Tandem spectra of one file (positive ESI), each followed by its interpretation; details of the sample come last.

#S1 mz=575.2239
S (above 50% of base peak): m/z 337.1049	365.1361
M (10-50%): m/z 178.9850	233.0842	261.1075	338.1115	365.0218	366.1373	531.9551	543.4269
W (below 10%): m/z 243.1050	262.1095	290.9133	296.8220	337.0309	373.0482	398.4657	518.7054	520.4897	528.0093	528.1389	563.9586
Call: Likely formula C31H36O9 ([M+Na]+, ion C31H36NaO9+). A better scan would help confirm this. Observed at 768 s.
Peaks:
  337.0309 C16H10NaO7+
  337.1049 C18H18NaO5+
  338.1115 C18H19NaO5+•
  365.1361 C20H22NaO5+

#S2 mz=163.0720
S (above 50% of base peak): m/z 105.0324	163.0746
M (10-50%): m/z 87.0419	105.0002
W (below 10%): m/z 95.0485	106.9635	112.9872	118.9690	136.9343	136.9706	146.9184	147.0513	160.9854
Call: No annotation. Observed at 753 s.

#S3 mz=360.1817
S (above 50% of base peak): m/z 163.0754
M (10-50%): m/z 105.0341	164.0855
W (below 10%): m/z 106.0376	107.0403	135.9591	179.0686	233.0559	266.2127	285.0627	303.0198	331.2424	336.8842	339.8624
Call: Likely Di(propylene glycol) dibenzoate, CC(COCC(C)OC(=O)c1ccccc1)OC(=O)c1ccccc1 or a close isomer (C20H22O5, [M+NH4]+). Class: Benzene and substituted derivatives. A better scan would help confirm this. Observed at 765 s.
Peaks:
  105.0341 C7H5O+
  163.0754 C10H11O2+ loss of C10H15NO3
Ranked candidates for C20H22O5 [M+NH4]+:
  Di(propylene glycol) dibenzoate, CC(COCC(C)OC(=O)c1ccccc1)OC(=O)c1ccccc1, p=0.41
  2-(2-benzoyloxypropoxy)propyl benzoate, CC(COC(=O)c1ccccc1)OCC(C)OC(=O)c1ccccc1, p=0.15
  2-(1-benzoyloxypropan-2-yloxy)propyl benzoate, CC(COC(=O)c1ccccc1)OC(C)COC(=O)c1ccccc1, p=0.07
  3-(3-benzoyloxypropoxy)propyl benzoate, O=C(OCCCOCCCOC(=O)c1ccccc1)c1ccccc1, p=0.05
  not listed, p=0.32

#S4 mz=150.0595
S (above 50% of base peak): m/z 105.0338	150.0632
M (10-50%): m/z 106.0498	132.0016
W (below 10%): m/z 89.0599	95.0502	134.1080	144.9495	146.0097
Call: Small ions: 89.0599 C4H9O2+. Observed at 771 s.

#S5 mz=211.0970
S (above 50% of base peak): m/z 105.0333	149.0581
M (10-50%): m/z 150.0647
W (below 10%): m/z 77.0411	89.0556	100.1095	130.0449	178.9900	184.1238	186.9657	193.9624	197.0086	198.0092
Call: Ion formula C11H15O4+; adduct and structure open. A better scan would help confirm this. Some main peaks are unassigned, so the spectrum may be mixed. Observed at 769 s.

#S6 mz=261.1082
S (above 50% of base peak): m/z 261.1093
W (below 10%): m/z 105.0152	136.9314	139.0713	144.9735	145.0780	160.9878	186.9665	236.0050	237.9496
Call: Ion formula probably C13H18NaO4+. Another ion of the same compound would help confirm this. Observed at 769 s.

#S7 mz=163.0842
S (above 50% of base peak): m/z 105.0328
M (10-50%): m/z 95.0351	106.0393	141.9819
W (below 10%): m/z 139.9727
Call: Small ions: 106.0393 C5H4N3+, 95.0351 C3H3N4+. Observed at 758 s.

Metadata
Organism: Homo sapiens
Instrument: maXis
Material: feces
Study: Danone fermentation study
Repository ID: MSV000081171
